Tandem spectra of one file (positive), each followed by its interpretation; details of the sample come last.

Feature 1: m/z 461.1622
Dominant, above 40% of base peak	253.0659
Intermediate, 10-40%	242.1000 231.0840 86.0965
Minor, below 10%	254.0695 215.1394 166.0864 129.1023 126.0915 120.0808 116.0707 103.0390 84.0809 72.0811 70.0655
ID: By mass alone: 120.0808 C8H10N+, 116.0707 C5H10NO2+, 86.0965 C5H12N+. Ranked ion formulas (unconfirmed): C16H33N2O9S2+, score 0.12. RT 0.6 min.

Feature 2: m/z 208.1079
Dominant, above 40% of base peak	208.1083 [precursor] 120.0808 [C8H10N+ (C2H4N2O2 lost)]
Intermediate, 10-40%	190.0763 166.0864 [C9H12NO2+ (CH2N2 lost)] 163.0279 162.1025 [C9H12N3+ (CH2O2 lost)] 148.0664 147.0636 145.0758 [C9H9N2+ (CH5NO2 lost)]
Minor, below 10%	191.0802 184.9694 181.0384 161.1084 149.0598 [C9H9O2+ (CH5N3 lost)] 146.0602 [C9H8NO+ (CH6N2O lost)] 145.0172 131.0492 [C9H7O+ (CH7N3O lost)] 121.0841 103.0543 86.0966 84.9598 84.0809
ID: Likely formula C10H13N3O2 ([M+H]+, ion C10H14N3O2+). RT 1.0 min.

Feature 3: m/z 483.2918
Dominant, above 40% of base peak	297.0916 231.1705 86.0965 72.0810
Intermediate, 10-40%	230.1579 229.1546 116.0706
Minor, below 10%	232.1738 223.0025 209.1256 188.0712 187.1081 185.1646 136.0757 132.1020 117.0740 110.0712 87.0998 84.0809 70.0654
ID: By mass alone: 132.1020 C6H14NO2+, 116.0706 C5H10NO2+, 86.0965 C5H12N+, 72.0810 C4H10N+, 70.0654 C4H8N+. Commonly read as 86.0965 (leucine or isoleucine immonium), though other structures fit. Ranked ion formulas (unconfirmed): C21H43N2O10+, score 0.12. RT 0.7 min.

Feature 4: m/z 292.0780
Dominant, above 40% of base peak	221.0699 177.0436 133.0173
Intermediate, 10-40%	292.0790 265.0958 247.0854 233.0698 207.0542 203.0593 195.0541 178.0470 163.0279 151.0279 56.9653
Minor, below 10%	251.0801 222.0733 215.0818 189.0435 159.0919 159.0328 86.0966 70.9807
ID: By mass alone: 86.0966 C5H12N+. RT 0.8 min.

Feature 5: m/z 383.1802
Dominant, above 40% of base peak	321.1742 189.1234 [C8H17N2O3+] 184.0904 166.0864 [C9H12NO2+] 143.1180 [C7H15N2O+] 132.1020 [C6H14NO2+] 120.0809 [C8H10N+]
Intermediate, 10-40%	365.1649 262.1007 245.0743 218.1028 200.0916 195.1230 189.0662 [C10H9N2O2+] 171.1128 [C8H15N2O2+] 144.0656 130.0499 110.0714 [C5H8N3+] 107.0604 [C6H7N2+] 89.0598 86.0965 [C5H12N+] 70.0654 [C4H8N+]
ID: Tentative composition C14H28KN6O4+. This ion alone may not settle the call. RT 0.5 min.

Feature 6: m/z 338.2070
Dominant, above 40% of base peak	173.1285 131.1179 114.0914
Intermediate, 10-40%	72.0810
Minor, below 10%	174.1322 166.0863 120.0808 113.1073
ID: Ranked ion formulas (unconfirmed): C17H28N3O4+, score 0.63. Top candidate: [M+H]+ of C17H27N3O4. If C17H28N3O4+: fragments: 173.1285 C8H17N2O2+, 131.1179 C6H15N2O+, 120.0808 C8H10N+, 114.0914 C6H12NO+, 113.1073 C6H13N2+, 72.0810 C4H10N+. RT 0.5 min.

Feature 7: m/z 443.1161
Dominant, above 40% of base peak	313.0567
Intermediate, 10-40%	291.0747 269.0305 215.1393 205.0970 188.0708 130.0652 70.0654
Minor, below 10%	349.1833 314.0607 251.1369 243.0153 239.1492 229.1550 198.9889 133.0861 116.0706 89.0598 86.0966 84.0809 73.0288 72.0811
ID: By mass alone: 130.0652 C9H8N+, 116.0706 C5H10NO2+, 89.0598 C4H9O2+, 86.0966 C5H12N+, 84.0809 C5H10N+, 73.0288 C3H5O2+, 72.0811 C4H10N+, 70.0654 C4H8N+. Commonly read as 130.0652 (indole methylene), 70.0654 (proline immonium), though other structures fit. RT 1.0 min.

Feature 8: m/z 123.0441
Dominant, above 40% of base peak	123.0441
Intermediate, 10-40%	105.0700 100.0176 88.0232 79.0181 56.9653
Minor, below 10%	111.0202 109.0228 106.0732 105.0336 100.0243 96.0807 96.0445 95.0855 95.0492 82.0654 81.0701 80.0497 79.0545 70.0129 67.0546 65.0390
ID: Likely formula C7H6O2 ([M+H]+, ion C7H7O2+). RT 0.9 min.

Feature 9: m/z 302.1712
Dominant, above 40% of base peak	215.1393 [C10H19N2O3+ (C3H5NO2 lost)] 157.0973 [C7H13N2O2+] 70.0655 [C4H8N+]
Intermediate, 10-40%	302.1706 [precursor] 214.0752 189.1235 [C8H17N2O3+] 185.0922 [C8H13N2O3+] 174.0439 172.0967 [C8H14NO3+] 144.1020 [C7H14NO2+] 132.1020 [C6H14NO2+] 131.1180 [C6H15N2O+] 130.0863 [C6H12NO2+] 129.1022 [C6H13N2O+] 128.0707 [C6H10NO2+] 126.0914 [C7H12NO+] 114.0914 [C6H12NO+] 100.0757 [C5H10NO+] 86.0965 [C5H12N+] 84.0809 [C5H10N+] 72.0811 [C4H10N+] 60.0448 [C2H6NO+]
ID: Likely formula C13H23N3O5 ([M+H]+, ion C13H24N3O5+). RT 0.5 min.
Structure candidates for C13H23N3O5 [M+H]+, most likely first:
- Ser-Pro-Val, CC(C)C(NC(=O)C1CCCN1C(=O)C(N)CO)C(=O)O, p=17%
- Pro-Ser-Val, CC(C)C(NC(=O)C(CO)NC(=O)C1CCCN1)C(=O)O, p=16%
- CCCC(NC(=O)C1CCCN1C(=O)C(N)CO)C(=O)O (in silico), p=5%
- not listed, p=62%

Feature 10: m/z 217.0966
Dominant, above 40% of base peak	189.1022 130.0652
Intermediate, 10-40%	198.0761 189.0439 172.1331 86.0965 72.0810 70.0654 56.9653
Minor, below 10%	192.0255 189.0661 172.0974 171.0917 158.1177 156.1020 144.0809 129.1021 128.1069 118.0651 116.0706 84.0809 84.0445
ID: Losses from the precursor: CO to 189.1022. Ranked ion formulas (unconfirmed): C12H13N2O2+, score 0.79. Top candidate: [M+H]+ of C12H12N2O2. If C12H13N2O2+: assigned ions: 189.1022 C11H13N2O+, 189.0661 C10H9N2O2+, 171.0917 C11H11N2+, 144.0809 C10H10N+, 130.0652 C9H8N+, 118.0651 C8H8N+, 84.0445 C4H6NO+, 70.0654 C4H8N+. RT 0.7 min.

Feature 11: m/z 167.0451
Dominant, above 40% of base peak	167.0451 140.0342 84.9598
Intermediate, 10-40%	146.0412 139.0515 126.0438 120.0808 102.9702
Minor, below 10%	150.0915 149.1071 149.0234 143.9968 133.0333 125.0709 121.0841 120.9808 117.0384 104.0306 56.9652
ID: Reads as calcium adduct ion (CaCH11N4O3+). RT 0.8 min.

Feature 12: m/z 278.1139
Dominant, above 40% of base peak	278.1169 [precursor] 232.1082 [C12H14N3O2+ (CH2O2 lost)]
Intermediate, 10-40%	251.0484 237.0070 219.1098 209.0124 195.0000 136.0752 [C8H10NO+] 116.0707 [C5H10NO2+] 105.0336 [C7H5O+] 103.0390 [C4H7O3+] 86.0602 [C4H8NO+] 84.9598 78.9673
Minor, below 10%	246.0875 [C12H12N3O3+ (CH4O lost)] 242.0933 [C13H12N3O2+ (2 H2O lost)] 176.9894 137.0464 136.0613 [C4H10NO4+] 84.0809 [C5H10N+] 70.0655 [C4H8N+] 56.9653
ID: Tentative composition C13H16N3O4+. RT 0.9 min.

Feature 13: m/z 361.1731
Dominant, above 40% of base peak	86.0966 [C5H12N+]
Intermediate, 10-40%	325.1762 307.1648 230.0775 [C8H12N3O5+] 209.1264 200.1281 [C10H18NO3+] 189.1233 [C8H17N2O3+] 185.1649 [C10H21N2O+] 185.0559 [C7H9N2O4+] 174.1238 [C7H16N3O2+] 173.0560 [C6H9N2O4+] 164.1073 [C10H14NO+] 143.1180 [C7H15N2O+] 132.1020 [C6H14NO2+] 130.0864 [C6H12NO2+] 129.1023 [C6H13N2O+] 88.0394 [C3H6NO2+] 87.0555 [C3H7N2O+] 84.0809 [C5H10N+] 72.0811 [C4H10N+] 70.0655 [C4H8N+]
Minor, below 10%	147.1128 [C6H15N2O2+]
ID: Tentative composition C14H25N4O7+. RT 0.7 min.

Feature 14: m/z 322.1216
Dominant, above 40% of base peak	278.1318 [C14H20N3OS+ (CO2 lost)] 219.0589 [C11H11N2OS+] 125.0168 [C5H5N2S+]
Intermediate, 10-40%	276.0978 222.0439 166.0864 [C9H12NO2+] 120.0808 [C8H10N+] 67.0420 60.0812 [C3H10N+]
Minor, below 10%	279.1347 264.0540 258.0875 [C13H12N3O3+ (C2H8S lost)] 240.0545 223.0828 220.0621 140.0705 130.0863 126.0254 84.0809 [C5H10N+] 70.0654
ID: Tentative composition C15H20N3O3S+. This ion alone may not settle the call. RT 0.5 min.

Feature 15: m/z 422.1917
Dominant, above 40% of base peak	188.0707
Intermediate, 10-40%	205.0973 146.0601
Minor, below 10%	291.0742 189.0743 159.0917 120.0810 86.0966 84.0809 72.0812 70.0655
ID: Ranked ion formulas (unconfirmed): C20H28N3O7+, score 0.51. Top candidate: [M+H]+ of C20H27N3O7. If C20H28N3O7+: main product ions: 205.0973 C11H13N2O2+, 188.0707 C11H10NO2+, 146.0601 C9H8NO+, 86.0966 C5H12N+, 84.0809 C5H10N+, 70.0655 C4H8N+. RT 1.0 min.

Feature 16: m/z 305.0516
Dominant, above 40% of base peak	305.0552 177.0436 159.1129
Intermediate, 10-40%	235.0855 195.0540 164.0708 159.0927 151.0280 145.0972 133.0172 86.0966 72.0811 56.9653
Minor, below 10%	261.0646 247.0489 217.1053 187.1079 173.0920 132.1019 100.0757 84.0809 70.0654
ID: By mass alone: 173.0920 C7H13N2O3+, 145.0972 C6H13N2O2+, 100.0757 C5H10NO+, 86.0966 C5H12N+, 84.0809 C5H10N+, 72.0811 C4H10N+, 70.0654 C4H8N+. Commonly read as 86.0966 (leucine or isoleucine immonium), though other structures fit. RT 0.9 min.

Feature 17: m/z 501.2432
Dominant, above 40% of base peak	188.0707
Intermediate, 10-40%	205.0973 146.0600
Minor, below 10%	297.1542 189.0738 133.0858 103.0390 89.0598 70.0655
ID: By mass alone: 103.0390 C4H7O3+, 89.0598 C4H9O2+. Ranked ion formulas (unconfirmed): C23H37N2O10+, score 0.46. RT 0.7 min.

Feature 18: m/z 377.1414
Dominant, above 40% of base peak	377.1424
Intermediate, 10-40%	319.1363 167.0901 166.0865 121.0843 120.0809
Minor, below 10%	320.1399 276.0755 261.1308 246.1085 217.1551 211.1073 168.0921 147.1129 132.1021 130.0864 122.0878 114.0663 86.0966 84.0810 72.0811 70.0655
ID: By mass alone: 147.1129 C6H15N2O2+, 132.1021 C6H14NO2+, 130.0864 C6H12NO2+, 120.0809 C8H10N+, 86.0966 C5H12N+, 84.0810 C5H10N+, 72.0811 C4H10N+, 70.0655 C4H8N+. Commonly read as 120.0809 (phenylalanine immonium), 86.0966 (leucine or isoleucine immonium), though other structures fit. Ranked ion formulas (unconfirmed): C12H21N6O8+, score 0.13. RT 0.5 min.

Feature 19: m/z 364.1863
Dominant, above 40% of base peak	188.0707 [C11H10NO2+]
Intermediate, 10-40%	223.0029 205.0973 [C11H13N2O2+] 146.0601 [C9H8NO+]
Minor, below 10%	241.0132 189.0741 159.0919 144.0809
ID: Tentative composition C18H26N3O5+. RT 0.7 min.

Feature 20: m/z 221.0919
Dominant, above 40% of base peak	221.0918 [precursor] 193.0972 [C10H13N2O2+ (CO lost)]
Intermediate, 10-40%	204.0873 203.0811 [C11H11N2O2+ (H2O lost)] 175.0866 [C10H11N2O+ (CH2O2 lost)] 159.0918 [C10H11N2+ (CH2O3 lost)] 137.0458
Minor, below 10%	204.1139 204.0632 202.0972 158.0601 [C10H8NO+ (CH5NO2 lost)] 139.0514 130.0652 [C9H8N+ (C2H5NO3 lost)] 103.0389 [C4H7O3+] 89.0598 86.0965 86.0601 [C4H8NO+] 84.9598 84.0809 [C5H10N+] 72.0811 70.0655 [C4H8N+] 56.9653
ID: Likely formula C11H12N2O3 ([M+H]+, ion C11H13N2O3+). RT 0.8 min.

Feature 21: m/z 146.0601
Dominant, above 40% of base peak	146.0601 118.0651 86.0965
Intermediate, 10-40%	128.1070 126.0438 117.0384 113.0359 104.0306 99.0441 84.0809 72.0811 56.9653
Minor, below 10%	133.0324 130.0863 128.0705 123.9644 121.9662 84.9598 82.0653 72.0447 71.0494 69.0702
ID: Ion formula C9H8NO+; adduct and structure open. Much of the strong signal is not assigned to this ion. RT 1.0 min.

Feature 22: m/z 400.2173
Dominant, above 40% of base peak	215.1393 70.0655 [C4H8N+]
Intermediate, 10-40%	400.2114 223.0019 209.1261 188.0708 [C11H10NO2+] 187.1075 173.0921 171.9935 146.0602 [C9H8NO+] 130.0861 [C6H12NO2+] 130.0653 [C9H8N+] 129.1020 116.0707 [C5H10NO2+] 110.0714 103.0388 [C4H7O3+] 89.0598 [C4H9O2+] 86.0966 [C5H12N+] 84.0809 [C5H10N+] 73.0288 [C3H5O2+] 72.0811 [C4H10N+]
Minor, below 10%	187.1440
ID: Tentative composition C16H34NO10+. This ion alone may not settle the call. RT 0.7 min.

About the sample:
Source: Homo sapiens
Acquired on: Q Exactive
Study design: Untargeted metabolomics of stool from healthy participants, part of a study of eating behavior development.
Extract: ethanol-water (9:1)
Material: stool
Clinical group: healthy
Method: C18 RP-UHPLC, Q Exactive, positive mode
Dataset: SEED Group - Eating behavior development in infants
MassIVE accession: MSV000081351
